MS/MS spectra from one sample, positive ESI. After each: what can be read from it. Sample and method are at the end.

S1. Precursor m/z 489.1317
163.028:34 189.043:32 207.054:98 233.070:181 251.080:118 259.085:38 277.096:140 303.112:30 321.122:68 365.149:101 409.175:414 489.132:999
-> Neutral losses: SO3 to 409.175. No formula scored well. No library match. RT 185 s.

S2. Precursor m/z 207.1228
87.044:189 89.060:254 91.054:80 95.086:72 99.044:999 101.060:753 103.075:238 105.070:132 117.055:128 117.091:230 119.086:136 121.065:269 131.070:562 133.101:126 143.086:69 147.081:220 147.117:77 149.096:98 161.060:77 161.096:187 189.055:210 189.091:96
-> Likely formula C9H18O5 ([M+H]+, ion C9H19O5+). Confidence 0.84. RT 215 s.
Peak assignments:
- 87.044 = C4H7O2+
- 89.060 = C4H9O2+
- 91.054 = C7H7+
- 95.086 = C7H11+
- 99.044 = C5H7O2+
- 101.060 = C5H9O2+
- 103.075 = C5H11O2+
- 105.070 = C8H9+
- 117.055 = C5H9O3+ (C4H10O2 lost)
- 117.091 = C6H13O2+ (C3H6O3 lost)
- 121.065 = C8H9O+ (CH10O4 lost)
- 131.070 = C6H11O3+ (C3H8O2 lost)

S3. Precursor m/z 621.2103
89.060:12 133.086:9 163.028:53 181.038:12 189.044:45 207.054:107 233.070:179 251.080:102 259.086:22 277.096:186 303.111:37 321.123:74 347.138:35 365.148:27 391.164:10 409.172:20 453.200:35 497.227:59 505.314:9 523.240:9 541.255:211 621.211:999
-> Neutral losses: SO3 to 541.255. By mass alone: 89.060 C4H9O2+. No formula scored well. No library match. RT 232 s.

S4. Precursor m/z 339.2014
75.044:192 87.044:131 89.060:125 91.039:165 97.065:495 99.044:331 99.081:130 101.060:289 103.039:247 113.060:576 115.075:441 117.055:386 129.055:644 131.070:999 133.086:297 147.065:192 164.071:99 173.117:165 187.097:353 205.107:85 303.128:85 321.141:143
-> Best ion formula, uncertain: C15H31O8+. Confidence 0.81. RT 251 s.
Peak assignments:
- 75.044 = C3H7O2+
- 87.044 = C4H7O2+
- 89.060 = C4H9O2+
- 91.039 = C3H7O3+
- 97.065 = C6H9O+
- 99.044 = C5H7O2+
- 99.081 = C6H11O+
- 101.060 = C5H9O2+
- 103.039 = C4H7O3+
- 113.060 = C6H9O2+
- 115.075 = C6H11O2+
- 117.055 = C5H9O3+
- 129.055 = C6H9O3+
- 131.070 = C6H11O3+
- 147.065 = C6H11O4+
- 173.117 = C9H17O3+
- 205.107 = C9H17O5+

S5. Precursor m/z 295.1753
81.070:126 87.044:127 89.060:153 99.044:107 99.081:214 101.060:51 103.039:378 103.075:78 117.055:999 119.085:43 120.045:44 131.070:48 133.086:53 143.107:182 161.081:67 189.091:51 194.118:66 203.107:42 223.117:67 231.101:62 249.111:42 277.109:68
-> Likely formula C13H26O7 ([M+H]+, ion C13H27O7+). Confidence 0.88. RT 258 s.
Peak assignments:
- 81.070 = C6H9+
- 87.044 = C4H7O2+
- 89.060 = C4H9O2+
- 99.044 = C5H7O2+
- 99.081 = C6H11O+
- 101.060 = C5H9O2+
- 103.039 = C4H7O3+
- 103.075 = C5H11O2+
- 117.055 = C5H9O3+
- 119.085 = C9H11+
- 131.070 = C6H11O3+
- 143.107 = C8H15O2+
- 161.081 = C7H13O4+
- 223.117 = C9H19O6+ (C4H8O lost)

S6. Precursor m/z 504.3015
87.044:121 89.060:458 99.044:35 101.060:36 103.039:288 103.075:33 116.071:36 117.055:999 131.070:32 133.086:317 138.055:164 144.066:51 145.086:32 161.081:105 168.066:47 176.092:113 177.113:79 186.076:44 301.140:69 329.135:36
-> Likely COC(=O)COCCOCCOCCOCCOCCOCCOCCOCCOCCO (C21H42O12, [M+NH4]+). Likely class: Carboxylic acids and derivatives. Confidence 0.75. RT 260 s.
Chance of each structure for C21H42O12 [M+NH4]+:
- COC(=O)COCCOCCOCCOCCOCCOCCOCCOCCOCCO (0.75)
- not listed (0.25)
Peak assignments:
- 87.044 = C4H7O2+
- 89.060 = C4H9O2+
- 103.039 = C4H7O3+
- 117.055 = C5H9O3+
- 161.081 = C7H13O4+
- 168.066 = C8H10NO3+
- 176.092 = C7H14NO4+
- 177.113 = C8H17O4+
- 186.076 = C8H12NO4+

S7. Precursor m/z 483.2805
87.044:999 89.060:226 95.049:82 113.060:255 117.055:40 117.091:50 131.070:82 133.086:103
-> Best ion formula, uncertain: C22H43O11+. Confidence 0.80. RT 306 s.
Peak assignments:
- 87.044 = C4H7O2+
- 89.060 = C4H9O2+
- 95.049 = C6H7O+
- 113.060 = C6H9O2+
- 117.091 = C6H13O2+
- 131.070 = C6H11O3+

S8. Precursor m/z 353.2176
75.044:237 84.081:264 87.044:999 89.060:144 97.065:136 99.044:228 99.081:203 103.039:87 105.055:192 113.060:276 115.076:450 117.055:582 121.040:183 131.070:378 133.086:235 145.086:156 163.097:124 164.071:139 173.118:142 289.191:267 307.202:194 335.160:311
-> By mass alone: 173.118 C9H17O3+, 163.097 C7H15O4+, 145.086 C7H13O3+, 131.070 C6H11O3+, 117.055 C5H9O3+, 115.076 C6H11O2+, 113.060 C6H9O2+, 105.055 C4H9O3+, 103.039 C4H7O3+, 99.081 C6H11O+, 99.044 C5H7O2+, 97.065 C6H9O+, 89.060 C4H9O2+, 87.044 C4H7O2+, 84.081 C5H10N+, 75.044 C3H7O2+. Often a marker: 84.081 (lysine or pipecolate immonium); isomers are possible. No formula scored well. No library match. RT 308 s.

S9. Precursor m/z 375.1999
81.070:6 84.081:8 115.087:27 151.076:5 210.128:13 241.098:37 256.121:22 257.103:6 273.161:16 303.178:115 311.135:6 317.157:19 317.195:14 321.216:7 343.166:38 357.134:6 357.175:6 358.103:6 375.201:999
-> Composition C16H32NaO8+; not identified further. Another ion of the same compound would help confirm this. RT 309 s.

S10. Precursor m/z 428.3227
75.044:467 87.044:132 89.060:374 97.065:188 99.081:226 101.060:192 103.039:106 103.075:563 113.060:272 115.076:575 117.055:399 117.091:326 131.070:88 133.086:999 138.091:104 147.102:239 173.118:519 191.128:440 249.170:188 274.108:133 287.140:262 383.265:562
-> Neutral losses: C2H7N to 383.265. By mass alone: 173.118 C9H17O3+, 147.102 C7H15O3+, 138.091 C8H12NO+, 131.070 C6H11O3+, 117.091 C6H13O2+, 117.055 C5H9O3+, 115.076 C6H11O2+, 113.060 C6H9O2+, 103.075 C5H11O2+, 103.039 C4H7O3+, 101.060 C5H9O2+, 99.081 C6H11O+, 97.065 C6H9O+, 89.060 C4H9O2+, 87.044 C4H7O2+, 75.044 C3H7O2+. Often a marker: 89.060 (polyethylene glycol unit); isomers are possible. No formula scored well. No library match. RT 310 s.

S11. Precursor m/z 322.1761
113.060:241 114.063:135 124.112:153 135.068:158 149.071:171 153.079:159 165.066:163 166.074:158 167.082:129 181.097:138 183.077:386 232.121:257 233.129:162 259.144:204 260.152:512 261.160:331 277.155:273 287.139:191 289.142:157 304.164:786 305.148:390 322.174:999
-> Neutral losses: H2O to 304.164, H2O + NH3 to 287.139, CH3NO to 277.155. By mass alone: 167.082 C8H11N2O2+, 124.112 C8H14N+, 113.060 C6H9O2+. No formula scored well. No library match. RT 326 s.

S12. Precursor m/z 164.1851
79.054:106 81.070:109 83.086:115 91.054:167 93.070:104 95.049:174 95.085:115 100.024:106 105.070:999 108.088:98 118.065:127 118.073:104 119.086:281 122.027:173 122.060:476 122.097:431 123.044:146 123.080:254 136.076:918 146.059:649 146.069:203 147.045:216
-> No formula scored well. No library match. RT 327 s.

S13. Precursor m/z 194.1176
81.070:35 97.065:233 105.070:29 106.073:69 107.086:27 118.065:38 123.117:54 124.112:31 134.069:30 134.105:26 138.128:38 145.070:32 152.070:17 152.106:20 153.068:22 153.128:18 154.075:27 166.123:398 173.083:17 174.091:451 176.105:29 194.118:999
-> Composition C11H16NO2+; not identified further. Confidence 0.98. RT 328 s.
Peak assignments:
- 81.070 = C6H9+
- 97.065 = C6H9O+ (C5H7NO lost)
- 105.070 = C8H9+ (C3H7NO2 lost)
- 107.086 = C8H11+ (C3H5NO2 lost)
- 118.065 = C8H8N+ (C3H8O2 lost)
- 123.117 = C9H15+ (C2HNO2 lost)
- 124.112 = C8H14N+ (C3H2O2 lost)
- 138.128 = C9H16N+ (C2O2 lost)
- 152.106 = C9H14NO+ (C2H2O lost)
- 166.123 = C10H16NO+ (CO lost)
- 194.118 = C11H16NO2+ precursor

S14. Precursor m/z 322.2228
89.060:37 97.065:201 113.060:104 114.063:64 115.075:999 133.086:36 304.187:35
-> Likely formula C15H28O6 ([M+NH4]+, ion C15H32NO6+). Confidence 0.88. RT 339 s.
Peak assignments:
- 97.065 = C6H9O+
- 113.060 = C6H9O2+
- 115.075 = C6H11O2+

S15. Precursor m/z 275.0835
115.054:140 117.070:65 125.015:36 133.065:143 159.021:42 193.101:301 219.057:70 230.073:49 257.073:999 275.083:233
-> Neutral losses: H2O to 257.073. Tentative formulas, best first: C16H16ClO2+, score 0.81; C15H16O3P+, score 0.16. The first would be C16H15ClO2 as [M+H]+. If C16H16ClO2+: fragment formulas: 257.073 C16H14ClO+, 219.057 C13H12ClO+, 193.101 C15H13+, 159.021 C7H8ClO2+, 133.065 C9H9O+, 117.070 C9H9+, 115.054 C9H7+. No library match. RT 347 s.

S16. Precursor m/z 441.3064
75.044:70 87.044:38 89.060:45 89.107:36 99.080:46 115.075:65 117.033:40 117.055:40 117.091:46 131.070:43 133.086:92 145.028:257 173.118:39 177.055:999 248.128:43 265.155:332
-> Likely formula C21H44O9 ([M+H]+, ion C21H45O9+). A better scan would help confirm this. Confidence 0.90. RT 350 s.
Chance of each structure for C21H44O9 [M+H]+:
- CC(O)COC(C)COCC(COCC(C)OCC(C)O)OCC(C)OCC(C)O (0.10)
- CC(CO)OCC(C)OCC(C)OCC(C)OCC(C)OCC(C)OCC(O)CO (0.04)
- not listed (0.86)
Peak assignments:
- 75.044 = C3H7O2+
- 89.060 = C4H9O2+
- 99.080 = C6H11O+
- 115.075 = C6H11O2+
- 117.055 = C5H9O3+
- 117.091 = C6H13O2+
- 131.070 = C6H11O3+
- 145.028 = C9H5O2+
- 177.055 = C10H9O3+

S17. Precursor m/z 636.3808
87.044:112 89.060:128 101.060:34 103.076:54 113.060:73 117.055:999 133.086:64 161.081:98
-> Likely COC(=O)COCCOCCOCCOCCOCCOCCOCCOCCOCCOCCOCCOCCO (C27H54O15, [M+NH4]+). Likely class: Carboxylic acids and derivatives. Confidence 0.72. RT 361 s.
Chance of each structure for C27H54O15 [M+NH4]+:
- COC(=O)COCCOCCOCCOCCOCCOCCOCCOCCOCCOCCOCCOCCO (0.72)
- O=C(O)CCOCCOCCOCCOCCOCCOCCOCCOCCOCCOCCOCCOCCO (0.06)
- not listed (0.22)
Peak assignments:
- 87.044 = C4H7O2+
- 89.060 = C4H9O2+
- 103.076 = C5H11O2+
- 113.060 = C6H9O2+
- 117.055 = C5H9O3+
- 161.081 = C7H13O4+

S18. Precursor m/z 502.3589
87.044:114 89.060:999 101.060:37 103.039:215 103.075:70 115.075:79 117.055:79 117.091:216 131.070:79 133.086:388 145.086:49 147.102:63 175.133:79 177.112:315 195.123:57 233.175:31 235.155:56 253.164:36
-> Likely formula C23H48O10 ([M+NH4]+, ion C23H52NO10+). Likely class: Organooxygen compounds. Confidence 0.88. RT 367 s.
Chance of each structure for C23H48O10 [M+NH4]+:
- CC(CO)OCC(C)OCC(C)OCC(C)OCC(C)OCCOCCOCCOCCO (in silico) (0.09)
- CC(O)COC(C)COC(C)COC(C)COC(C)COCCOCCOCCOCCO (in silico) (0.08)
- not listed (0.83)
Peak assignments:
- 87.044 = C4H7O2+
- 89.060 = C4H9O2+
- 103.039 = C4H7O3+
- 103.075 = C5H11O2+
- 115.075 = C6H11O2+
- 117.055 = C5H9O3+
- 117.091 = C6H13O2+
- 131.070 = C6H11O3+
- 145.086 = C7H13O3+
- 147.102 = C7H15O3+
- 175.133 = C9H19O3+
- 177.112 = C8H17O4+
- 195.123 = C8H19O5+
- 235.155 = C11H23O5+

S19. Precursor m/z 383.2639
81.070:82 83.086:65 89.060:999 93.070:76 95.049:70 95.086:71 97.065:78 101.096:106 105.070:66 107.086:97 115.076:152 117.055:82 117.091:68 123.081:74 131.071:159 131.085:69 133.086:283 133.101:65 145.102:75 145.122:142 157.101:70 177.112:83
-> [M+H]+ of C18H38O8; a weak lead is CCCCOCCOCCOCCOCCOCCOCCOCCO or something close to it. Likely class: Organooxygen compounds. Confidence 0.50. RT 375 s.
Chance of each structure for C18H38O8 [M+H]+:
- CCCCOCCOCCOCCOCCOCCOCCOCCO (0.18)
- not listed (0.82)
Peak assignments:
- 81.070 = C6H9+
- 83.086 = C6H11+
- 89.060 = C4H9O2+
- 93.070 = C7H9+
- 95.049 = C6H7O+
- 95.086 = C7H11+
- 97.065 = C6H9O+
- 101.096 = C6H13O+
- 105.070 = C8H9+
- 107.086 = C8H11+
- 115.076 = C6H11O2+
- 117.055 = C5H9O3+
- 117.091 = C6H13O2+
- 123.081 = C8H11O+
- 131.071 = C6H11O3+
- 131.085 = C10H11+
- 145.102 = C11H13+
- 145.122 = C8H17O2+
- 157.101 = C12H13+
- 177.112 = C8H17O4+

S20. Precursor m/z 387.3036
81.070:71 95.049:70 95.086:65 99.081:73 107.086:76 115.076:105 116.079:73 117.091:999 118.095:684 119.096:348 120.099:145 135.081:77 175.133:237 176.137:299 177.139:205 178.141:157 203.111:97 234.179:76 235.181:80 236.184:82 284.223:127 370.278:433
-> By mass alone: 135.081 C9H11O+, 117.091 C6H13O2+, 115.076 C6H11O2+, 107.086 C8H11+, 99.081 C6H11O+, 95.086 C7H11+, 95.049 C6H7O+, 81.070 C6H9+. No formula scored well. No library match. RT 376 s.

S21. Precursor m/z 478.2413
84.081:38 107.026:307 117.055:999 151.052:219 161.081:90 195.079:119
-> Tentatively COC(=O)COCCOCCOCCOCCOCCOCCOCCOCCCl (C19H37ClO10, [M+NH4]+). Likely class: Carboxylic acids and derivatives. Confidence 0.63. RT 376 s.
Chance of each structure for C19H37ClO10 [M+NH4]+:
- COC(=O)COCCOCCOCCOCCOCCOCCOCCOCCCl (0.63)
- not listed (0.37)
Peak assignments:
- 107.026 = C4H8ClO+
- 117.055 = C5H9O3+
- 151.052 = C6H12ClO2+
- 161.081 = C7H13O4+
- 195.079 = C8H16ClO3+

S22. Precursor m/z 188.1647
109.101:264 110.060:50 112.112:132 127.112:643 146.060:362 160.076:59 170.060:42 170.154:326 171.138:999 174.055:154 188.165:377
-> Tentatively NAE 8:0, CCCCCCCC(=O)NCCO (C10H21NO2, [M+H]+). Confidence 0.54. RT 390 s.
Chance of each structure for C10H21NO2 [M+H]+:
- NAE 8:0, CCCCCCCC(=O)NCCO (0.54)
- 2-aminoethyl octanoate, CCCCCCCC(=O)OCCN (in silico) (0.03)
- not listed (0.43)
Peak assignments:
- 109.101 = C8H13+ (C2H9NO2 lost)
- 112.112 = C7H14N+ (C3H8O2 lost)
- 127.112 = C8H15O+ (C2H7NO lost)
- 170.154 = C10H20NO+ (H2O lost)
- 171.138 = C10H19O2+ (NH3 lost)
- 188.165 = C10H22NO2+ precursor

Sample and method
Source given for the study: environmental samples
Acquired on: Q Exactive
This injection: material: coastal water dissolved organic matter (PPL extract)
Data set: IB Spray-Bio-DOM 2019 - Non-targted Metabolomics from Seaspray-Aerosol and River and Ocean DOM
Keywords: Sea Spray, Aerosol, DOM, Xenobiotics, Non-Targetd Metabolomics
